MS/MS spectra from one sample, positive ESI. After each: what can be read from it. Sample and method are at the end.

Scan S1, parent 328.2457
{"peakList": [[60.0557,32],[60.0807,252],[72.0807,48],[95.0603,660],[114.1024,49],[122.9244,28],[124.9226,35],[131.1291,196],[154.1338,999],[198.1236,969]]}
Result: Low-mass fragments fit 154.1338 C8H16N3+, 131.1291 C5H15N4+, 95.0603 C5H7N2+, 60.0807 C3H10N+. No formula scored well. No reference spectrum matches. tR 0.8 min.

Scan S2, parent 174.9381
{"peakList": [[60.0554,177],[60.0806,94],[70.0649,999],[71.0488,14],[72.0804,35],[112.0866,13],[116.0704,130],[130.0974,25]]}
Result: No formula scored well. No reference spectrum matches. tR 0.8 min.

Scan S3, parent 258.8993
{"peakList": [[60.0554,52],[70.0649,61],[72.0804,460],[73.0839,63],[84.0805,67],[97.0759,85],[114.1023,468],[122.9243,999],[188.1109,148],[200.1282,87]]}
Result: No formula scored well. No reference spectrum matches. tR 0.8 min.

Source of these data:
Sample origin: Amycolatopsis japonicum
Instrument: Orbitrap ID-X
Preparation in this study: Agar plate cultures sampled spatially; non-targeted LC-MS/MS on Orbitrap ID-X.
Run details: genotype: EDDS gene deletion mutant; setting: agar plate
Study: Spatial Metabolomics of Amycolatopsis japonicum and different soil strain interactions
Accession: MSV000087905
